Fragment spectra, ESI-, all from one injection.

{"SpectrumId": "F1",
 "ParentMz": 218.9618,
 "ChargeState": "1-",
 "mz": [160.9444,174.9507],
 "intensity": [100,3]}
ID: Best ion formula, uncertain: C8H5Cl2O3-. This scan alone may not settle the call. Some main peaks are unassigned, so the spectrum may be mixed. It comes off at 1874 s. CE 35.

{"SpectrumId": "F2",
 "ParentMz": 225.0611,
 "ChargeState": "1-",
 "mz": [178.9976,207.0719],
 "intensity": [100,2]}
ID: Best ion formula, uncertain: C7H13O8-. This ion alone may not settle the call. Some main peaks are unassigned, so the spectrum may be mixed. It comes off at 1866 s. CE 35.

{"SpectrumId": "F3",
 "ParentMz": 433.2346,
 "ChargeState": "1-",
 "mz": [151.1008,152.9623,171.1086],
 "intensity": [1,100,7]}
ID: Best ion formula, uncertain: C21H38O7P-. This scan alone may not settle the call. Some main peaks are unassigned, so the spectrum may be mixed. It comes off at 1876 s. CE 35.

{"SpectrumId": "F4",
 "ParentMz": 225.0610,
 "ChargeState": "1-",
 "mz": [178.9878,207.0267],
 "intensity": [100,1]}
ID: Best ion formula, uncertain: C7H13O8-. This ion alone may not settle the call. Some main peaks are unassigned, so the spectrum may be mixed. It comes off at 1871 s. CE 35.

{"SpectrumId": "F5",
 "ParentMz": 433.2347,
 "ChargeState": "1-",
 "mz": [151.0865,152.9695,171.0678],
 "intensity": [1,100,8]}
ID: Best ion formula, uncertain: C21H38O7P-. This scan alone may not settle the call. Some main peaks are unassigned, so the spectrum may be mixed. It comes off at 1873 s. CE 35.

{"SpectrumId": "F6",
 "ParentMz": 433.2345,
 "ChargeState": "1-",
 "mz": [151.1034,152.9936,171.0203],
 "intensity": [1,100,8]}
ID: Best ion formula, uncertain: C21H38O7P-. Some main peaks are unassigned, so the spectrum may be mixed. It comes off at 1871 s. CE 35.

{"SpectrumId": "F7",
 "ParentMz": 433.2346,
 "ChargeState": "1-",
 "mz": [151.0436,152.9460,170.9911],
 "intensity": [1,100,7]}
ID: Best ion formula, uncertain: C21H38O7P-. This scan alone may not settle the call. Some main peaks are unassigned, so the spectrum may be mixed. It comes off at 1869 s. CE 35.

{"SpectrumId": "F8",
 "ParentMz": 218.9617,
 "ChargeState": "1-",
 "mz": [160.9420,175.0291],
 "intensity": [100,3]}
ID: The ion is C8H5Cl2O3-. This scan alone may not settle the call. Some main peaks are unassigned, so the spectrum may be mixed. It comes off at 1869 s. CE 35.

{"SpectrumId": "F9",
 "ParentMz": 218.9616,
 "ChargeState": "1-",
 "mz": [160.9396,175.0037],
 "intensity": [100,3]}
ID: The ion is C8H5Cl2O3-. This scan alone may not settle the call. Some main peaks are unassigned, so the spectrum may be mixed. It comes off at 1872 s. CE 35.

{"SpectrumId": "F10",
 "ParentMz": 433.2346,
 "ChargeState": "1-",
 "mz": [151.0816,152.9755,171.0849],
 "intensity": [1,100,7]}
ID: Tentatively the lipid LPA 18:2 (C21H39O7P, [M-H]-). This scan alone may not settle the call. Estimated probability 0.67. It comes off at 1874 s. CE 35.

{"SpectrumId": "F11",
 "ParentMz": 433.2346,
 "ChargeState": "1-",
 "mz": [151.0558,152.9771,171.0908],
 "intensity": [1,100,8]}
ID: Best ion formula, uncertain: C21H38O7P-. This scan alone may not settle the call. Some main peaks are unassigned, so the spectrum may be mixed. It comes off at 1868 s. CE 35.

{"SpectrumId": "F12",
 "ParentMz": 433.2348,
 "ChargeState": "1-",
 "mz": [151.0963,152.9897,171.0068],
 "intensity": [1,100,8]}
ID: Tentatively the lipid LPA 18:2 (C21H39O7P, [M-H]-). Estimated probability 0.65. It comes off at 1866 s. CE 35.
Assigned peaks: 171.0068: C3H8O6P-

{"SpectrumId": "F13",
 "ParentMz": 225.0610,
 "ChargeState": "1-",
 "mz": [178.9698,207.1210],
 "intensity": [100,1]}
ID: Best ion formula, uncertain: C7H13O8-. This ion alone may not settle the call. Some main peaks are unassigned, so the spectrum may be mixed. It comes off at 1868 s. CE 35.

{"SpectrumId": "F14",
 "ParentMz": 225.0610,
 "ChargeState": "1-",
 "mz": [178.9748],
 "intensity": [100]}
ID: Best ion formula, uncertain: C7H13O8-. This ion alone may not settle the call. Some main peaks are unassigned, so the spectrum may be mixed. It comes off at 1870 s. CE 35.

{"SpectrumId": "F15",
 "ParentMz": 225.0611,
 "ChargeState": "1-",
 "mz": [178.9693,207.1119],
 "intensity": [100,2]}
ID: Best ion formula, uncertain: C7H13O8-. Some main peaks are unassigned, so the spectrum may be mixed. It comes off at 1873 s. CE 35.

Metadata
Listed for the study as a whole: Jatropha curcas, blank sample
MS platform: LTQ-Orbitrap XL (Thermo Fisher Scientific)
This injection: isolate: KDRI2022_SE15_JC0002; dev stage: stage 2; organism: Jatropha curcas
Project: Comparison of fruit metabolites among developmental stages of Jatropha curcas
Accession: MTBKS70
